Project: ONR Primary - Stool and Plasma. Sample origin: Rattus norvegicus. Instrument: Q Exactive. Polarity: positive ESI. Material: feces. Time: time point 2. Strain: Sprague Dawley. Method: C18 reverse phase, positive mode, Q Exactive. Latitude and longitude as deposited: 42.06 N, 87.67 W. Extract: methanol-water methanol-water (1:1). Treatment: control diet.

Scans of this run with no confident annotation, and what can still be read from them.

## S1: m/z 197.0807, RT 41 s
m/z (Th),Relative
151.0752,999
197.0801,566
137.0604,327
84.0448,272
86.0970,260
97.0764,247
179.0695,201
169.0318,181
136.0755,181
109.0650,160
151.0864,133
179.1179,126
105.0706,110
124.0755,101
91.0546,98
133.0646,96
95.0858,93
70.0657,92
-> Precursor loses H2O to 179.0695, CH2O2 to 151.0752, C2H4O2 to 137.0604. Low-mass fragments fit 151.0864 C8H11N2O+, 137.0604 C8H9O2+, 136.0755 C8H10NO+, 133.0646 C9H9O+, 124.0755 C7H10NO+, 109.0650 C7H9O+, 95.0858 C7H11+, 91.0546 C7H7+. No formula scored well. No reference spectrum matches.

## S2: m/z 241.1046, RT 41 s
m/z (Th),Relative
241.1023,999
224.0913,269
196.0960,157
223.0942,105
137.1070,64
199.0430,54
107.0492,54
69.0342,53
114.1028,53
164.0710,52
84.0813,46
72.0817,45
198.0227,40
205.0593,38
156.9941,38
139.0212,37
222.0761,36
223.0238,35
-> Precursor loses H2O to 223.0942. Low-mass fragments fit 114.1028 C5H12N3+, 84.0813 C5H10N+. No formula scored well. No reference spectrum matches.

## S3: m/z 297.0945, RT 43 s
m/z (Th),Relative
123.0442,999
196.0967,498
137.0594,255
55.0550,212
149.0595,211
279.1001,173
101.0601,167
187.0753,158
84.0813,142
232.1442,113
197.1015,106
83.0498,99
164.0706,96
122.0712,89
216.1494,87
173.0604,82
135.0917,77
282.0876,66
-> Low-mass fragments fit 135.0917 C8H11N2+, 123.0442 C7H7O2+, 122.0712 C6H8N3+, 101.0601 C5H9O2+, 84.0813 C5H10N+. No formula scored well. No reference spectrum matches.

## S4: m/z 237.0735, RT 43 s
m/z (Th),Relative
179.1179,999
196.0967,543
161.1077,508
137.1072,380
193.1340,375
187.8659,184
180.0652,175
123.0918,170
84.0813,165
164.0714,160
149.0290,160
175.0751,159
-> Low-mass fragments fit 84.0813 C5H10N+. No formula scored well. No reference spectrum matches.

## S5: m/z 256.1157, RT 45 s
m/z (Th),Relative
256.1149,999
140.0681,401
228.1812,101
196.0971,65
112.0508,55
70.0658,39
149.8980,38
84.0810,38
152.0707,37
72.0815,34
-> Low-mass fragments fit 112.0508 C4H6N3O+, 84.0810 C5H10N+. No formula scored well. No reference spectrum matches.

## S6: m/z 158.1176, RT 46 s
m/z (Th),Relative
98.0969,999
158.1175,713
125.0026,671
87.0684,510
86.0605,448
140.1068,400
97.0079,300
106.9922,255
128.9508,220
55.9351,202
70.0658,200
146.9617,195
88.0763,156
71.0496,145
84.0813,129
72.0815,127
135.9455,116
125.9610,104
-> C8H16NO2+; most likely C8H15NO2 as [M+H]+. No structure assigned. Confidence 0.75.
Assigned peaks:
- 158.1175: C8H16NO2+ precursor
- 140.1068: C8H14NO+ (H2O lost)
- 98.0969: C6H12N+ (C2H4O2 lost)
- 88.0763: C4H10NO+ (C4H6O lost)
- 86.0605: C4H8NO+ (C4H8O lost)
- 84.0813: C5H10N+ (C3H6O2 lost)
- 72.0815: C4H10N+ (C4H6O2 lost)
- 71.0496: C4H7O+ (C4H9NO lost)
- 70.0658: C4H8N+ (C4H8O2 lost)

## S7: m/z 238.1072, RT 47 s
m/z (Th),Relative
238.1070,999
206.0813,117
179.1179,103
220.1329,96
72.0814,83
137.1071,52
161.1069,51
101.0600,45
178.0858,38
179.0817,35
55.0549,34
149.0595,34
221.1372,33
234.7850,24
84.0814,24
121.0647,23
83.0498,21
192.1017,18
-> Tentative composition C12H16NO4+.

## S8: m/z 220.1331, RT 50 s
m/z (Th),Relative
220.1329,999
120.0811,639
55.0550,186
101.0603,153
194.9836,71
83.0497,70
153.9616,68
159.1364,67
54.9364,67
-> Tentative composition C13H18NO2+. Confidence 0.87.
Assigned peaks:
- 220.1329: C13H18NO2+ precursor
- 120.0811: C8H10N+
- 101.0603: C5H9O2+
- 83.0497: C5H7O+
- 55.0550: C4H7+

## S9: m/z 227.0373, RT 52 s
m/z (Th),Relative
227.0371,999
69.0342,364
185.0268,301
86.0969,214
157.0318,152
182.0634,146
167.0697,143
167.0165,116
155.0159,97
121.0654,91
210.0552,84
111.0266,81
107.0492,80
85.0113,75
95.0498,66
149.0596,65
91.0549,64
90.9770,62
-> Precursor loses C2H2O to 185.0268, C2H4O2 to 167.0165. Low-mass fragments fit 121.0654 C8H9O+, 107.0492 C7H7O+. No formula scored well. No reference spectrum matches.

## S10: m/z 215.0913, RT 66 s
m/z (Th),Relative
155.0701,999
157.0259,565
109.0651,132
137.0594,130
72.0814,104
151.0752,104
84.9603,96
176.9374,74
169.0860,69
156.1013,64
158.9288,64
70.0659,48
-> C10H15O5+; most likely C10H14O5 as [M+H]+. No structure assigned. Confidence 0.87.
Assigned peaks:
- 169.0860: C9H13O3+ (CH2O2 lost)
- 155.0701: C8H11O3+ (C2H4O2 lost)
- 151.0752: C9H11O2+ (CH2O2 + H2O lost)
- 137.0594: C8H9O2+ (C2H6O3 lost)
- 109.0651: C7H9O+

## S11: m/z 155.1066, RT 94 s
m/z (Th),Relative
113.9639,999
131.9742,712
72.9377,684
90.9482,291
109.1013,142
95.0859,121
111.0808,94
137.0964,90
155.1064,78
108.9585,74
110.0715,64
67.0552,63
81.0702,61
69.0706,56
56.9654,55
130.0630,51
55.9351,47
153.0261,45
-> C9H15O2+; most likely C9H14O2 as [M+H]+. No structure assigned. Much of the strong signal is not assigned to this ion.

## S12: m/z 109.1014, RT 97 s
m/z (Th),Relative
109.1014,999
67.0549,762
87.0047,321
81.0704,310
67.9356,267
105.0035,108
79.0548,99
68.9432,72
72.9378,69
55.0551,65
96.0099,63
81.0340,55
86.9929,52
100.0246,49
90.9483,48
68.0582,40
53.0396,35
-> The ion is C8H13+. A better scan would help confirm this. Confidence 0.98.
Assigned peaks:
- 109.1014: C8H13+ precursor
- 81.0704: C6H9+ (C2H4 lost)
- 79.0548: C6H7+ (C2H6 lost)
- 67.0549: C5H7+ (C3H6 lost)
- 55.0551: C4H7+ (C4H6 lost)
- 53.0396: C4H5+ (C4H8 lost)

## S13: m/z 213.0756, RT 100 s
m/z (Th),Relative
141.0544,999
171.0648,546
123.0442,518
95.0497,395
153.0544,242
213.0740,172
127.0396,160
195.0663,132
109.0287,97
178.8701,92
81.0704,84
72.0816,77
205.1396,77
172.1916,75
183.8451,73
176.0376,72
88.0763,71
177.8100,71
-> C10H13O5+; most likely C10H12O5 as [M+H]+. No structure assigned. Confidence 0.73.
Assigned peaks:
- 213.0740: C10H13O5+ precursor
- 195.0663: C10H11O4+ (H2O lost)
- 171.0648: C8H11O4+ (C2H2O lost)
- 153.0544: C8H9O3+ (C2H4O2 lost)
- 141.0544: C7H9O3+ (C3H4O2 lost)
- 127.0396: C6H7O3+ (C4H6O2 lost)
- 123.0442: C7H7O2+ (C3H6O3 lost)
- 109.0287: C6H5O2+
- 95.0497: C6H7O+
- 81.0704: C6H9+

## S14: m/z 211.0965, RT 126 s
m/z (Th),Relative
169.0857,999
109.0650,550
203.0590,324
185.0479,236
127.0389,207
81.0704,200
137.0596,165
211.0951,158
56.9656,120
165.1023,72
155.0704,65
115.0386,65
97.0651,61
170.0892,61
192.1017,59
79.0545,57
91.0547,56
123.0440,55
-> C11H15O4+; most likely C11H14O4 as [M+H]+. No structure assigned. Confidence 0.85.
Assigned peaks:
- 211.0951: C11H15O4+ precursor
- 169.0857: C9H13O3+ (C2H2O lost)
- 155.0704: C8H11O3+ (C3H4O lost)
- 137.0596: C8H9O2+ (C3H6O2 lost)
- 127.0389: C6H7O3+ (C5H8O lost)
- 123.0440: C7H7O2+ (C4H8O2 lost)
- 115.0386: C5H7O3+ (C6H8O lost)
- 109.0650: C7H9O+
- 97.0651: C6H9O+
- 91.0547: C7H7+
- 81.0704: C6H9+
- 79.0545: C6H7+

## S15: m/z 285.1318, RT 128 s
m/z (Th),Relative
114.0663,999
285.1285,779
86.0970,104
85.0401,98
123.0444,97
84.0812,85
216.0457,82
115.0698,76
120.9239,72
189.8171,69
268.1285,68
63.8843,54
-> Low-mass fragments fit 123.0444 C7H7O2+, 114.0663 C4H8N3O+, 86.0970 C5H12N+, 85.0401 C3H5N2O+, 84.0812 C5H10N+. No formula scored well. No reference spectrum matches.

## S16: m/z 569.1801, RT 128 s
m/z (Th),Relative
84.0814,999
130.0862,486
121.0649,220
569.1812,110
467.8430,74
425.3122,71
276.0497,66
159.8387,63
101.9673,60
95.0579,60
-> Low-mass fragments fit 130.0862 C6H12NO2+, 121.0649 C8H9O+, 84.0814 C5H10N+. No formula scored well. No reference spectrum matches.

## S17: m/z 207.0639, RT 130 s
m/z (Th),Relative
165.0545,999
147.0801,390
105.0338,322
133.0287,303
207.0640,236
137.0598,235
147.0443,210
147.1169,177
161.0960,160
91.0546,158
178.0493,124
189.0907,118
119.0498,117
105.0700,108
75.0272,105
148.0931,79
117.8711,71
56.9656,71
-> Precursor loses C2H2O to 165.0545, C2H4O2 to 147.0443. Low-mass fragments fit 137.0598 C8H9O2+, 105.0700 C8H9+, 91.0546 C7H7+. No formula scored well. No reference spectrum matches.

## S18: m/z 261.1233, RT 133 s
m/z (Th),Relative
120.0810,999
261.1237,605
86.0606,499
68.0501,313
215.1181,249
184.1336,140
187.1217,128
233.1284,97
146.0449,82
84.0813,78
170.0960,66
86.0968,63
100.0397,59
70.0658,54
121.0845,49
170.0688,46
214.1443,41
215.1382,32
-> Likely cyclo(-L-Phe-D-6-Hyp), O=C1C(Cc2ccccc2)N=C(O)C2(O)CCCN12 or a close isomer (C14H16N2O3, [M+H]+). Class: Carboxylic acids and derivatives. Confidence 0.71.
Assigned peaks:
- 261.1237: C14H17N2O3+ precursor
- 233.1284: C13H17N2O2+ (CO lost)
- 215.1181: C13H15N2O+ (CH2O2 lost)
- 170.0960: C12H12N+ (C2H5NO3 lost)
- 120.0810: C8H10N+
- 100.0397: C4H6NO2+
- 86.0968: C5H12N+
- 86.0606: C4H8NO+
- 84.0813: C5H10N+
- 70.0658: C4H8N+
- 68.0501: C4H6N+
Structure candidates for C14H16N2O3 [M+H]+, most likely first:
- cyclo(Phe-4-Hyp), O=C1C(Cc2ccccc2)N=C(O)C2CC(O)CN12 (0.30)
- cyclo(-L-Phe-D-6-Hyp), O=C1C(Cc2ccccc2)N=C(O)C2(O)CCCN12 (0.22)
- O=C1NC(Cc2ccccc2)C(=O)N2CCC(O)C12 (0.08)
- 3S-hydroxylcyclo(S-Pro-S-Phe), O=C1NC(Cc2ccccc2)C(=O)N2C(O)CCC12 (0.06)
- not listed (0.34)

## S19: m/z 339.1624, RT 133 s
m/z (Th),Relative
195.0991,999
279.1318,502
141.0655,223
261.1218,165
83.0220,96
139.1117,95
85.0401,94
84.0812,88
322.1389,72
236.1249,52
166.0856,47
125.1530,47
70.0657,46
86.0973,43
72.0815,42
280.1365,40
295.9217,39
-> Low-mass fragments fit 139.1117 C9H15O+, 85.0401 C3H5N2O+, 84.0812 C5H10N+. No formula scored well. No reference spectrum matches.

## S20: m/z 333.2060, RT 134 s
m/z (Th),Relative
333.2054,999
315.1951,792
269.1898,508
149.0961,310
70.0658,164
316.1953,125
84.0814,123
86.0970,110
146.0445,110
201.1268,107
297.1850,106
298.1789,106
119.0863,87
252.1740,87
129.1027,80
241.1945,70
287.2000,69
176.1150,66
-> Precursor loses H2O to 315.1951, 2 H2O to 297.1850, CH2O2 + H2O to 269.1898. Low-mass fragments fit 149.0961 C10H13O+, 129.1027 C6H13N2O+, 86.0970 C5H12N+, 84.0814 C5H10N+. No formula scored well. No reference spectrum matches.

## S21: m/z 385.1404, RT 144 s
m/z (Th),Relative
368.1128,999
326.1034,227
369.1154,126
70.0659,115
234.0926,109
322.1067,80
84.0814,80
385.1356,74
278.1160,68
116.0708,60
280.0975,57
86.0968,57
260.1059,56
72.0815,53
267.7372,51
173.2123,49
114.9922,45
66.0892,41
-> Tentative composition C20H21N2O6+. Confidence 0.63.
Assigned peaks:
- 385.1356: C20H21N2O6+ precursor
- 368.1128: C20H18NO6+ (NH3 lost)
- 326.1034: C18H16NO5+ (C2H5NO lost)
- 280.0975: C17H14NO3+
- 234.0926: C16H12NO+
- 116.0708: C5H10NO2+
- 86.0968: C5H12N+
- 84.0814: C5H10N+
- 72.0815: C4H10N+
- 70.0659: C4H8N+

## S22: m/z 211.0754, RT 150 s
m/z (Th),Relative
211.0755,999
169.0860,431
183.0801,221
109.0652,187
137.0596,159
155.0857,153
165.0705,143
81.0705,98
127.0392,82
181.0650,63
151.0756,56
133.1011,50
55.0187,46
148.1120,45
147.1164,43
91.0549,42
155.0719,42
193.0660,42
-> Tentative composition C14H11O2+.

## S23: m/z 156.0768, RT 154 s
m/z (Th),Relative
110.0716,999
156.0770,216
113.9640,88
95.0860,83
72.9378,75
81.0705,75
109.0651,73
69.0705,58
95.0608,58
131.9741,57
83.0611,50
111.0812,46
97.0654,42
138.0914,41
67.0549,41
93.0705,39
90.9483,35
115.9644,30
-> Likely histidine, NC(Cc1c[nH]cn1)C(=O)O or a close isomer (C6H9N3O2, [M+H]+). Class: Carboxylic acids and derivatives. Confidence 0.77.
Assigned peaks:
- 156.0770: C6H10N3O2+ precursor
- 110.0716: C5H8N3+ (CH2O2 lost)
- 95.0608: C5H7N2+ (CH3NO2 lost)
- 83.0611: C4H7N2+ (C2H3NO2 lost)
- 69.0705: C5H9+ (CHN3O2 lost)
- 67.0549: C5H7+ (CH3N3O2 lost)
Structure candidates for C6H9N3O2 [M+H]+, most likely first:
- histidine, NC(Cc1c[nH]cn1)C(=O)O (0.43)
- not listed (0.57)

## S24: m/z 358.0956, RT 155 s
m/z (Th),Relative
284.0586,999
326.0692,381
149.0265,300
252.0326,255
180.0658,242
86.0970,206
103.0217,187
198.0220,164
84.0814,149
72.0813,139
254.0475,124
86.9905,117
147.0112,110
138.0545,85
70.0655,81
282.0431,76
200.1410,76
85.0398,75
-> C15H20NO7S+; most likely C15H19NO7S as [M+H]+. No structure assigned. Confidence 0.76.
Assigned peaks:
- 326.0692: C14H16NO6S+ (CH4O lost)
- 284.0586: C12H14NO5S+ (C3H6O2 lost)
- 282.0431: C12H12NO5S+ (C3H8O2 lost)
- 254.0475: C11H12NO4S+
- 252.0326: C11H10NO4S+
- 198.0220: C8H8NO3S+
- 180.0658: C9H10NO3+
- 149.0265: C5H9O3S+
- 147.0112: C5H7O3S+
- 138.0545: C7H8NO2+
- 103.0217: C4H7OS+
- 86.9905: C3H3OS+
- 86.0970: C5H12N+
- 84.0814: C5H10N+
- 72.0813: C4H10N+
- 70.0655: C4H8N+

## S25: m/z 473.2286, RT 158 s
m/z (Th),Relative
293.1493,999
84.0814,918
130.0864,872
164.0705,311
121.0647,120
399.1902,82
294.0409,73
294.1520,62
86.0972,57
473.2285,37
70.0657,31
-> Low-mass fragments fit 130.0864 C6H12NO2+, 121.0647 C8H9O+. No formula scored well. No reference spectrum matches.
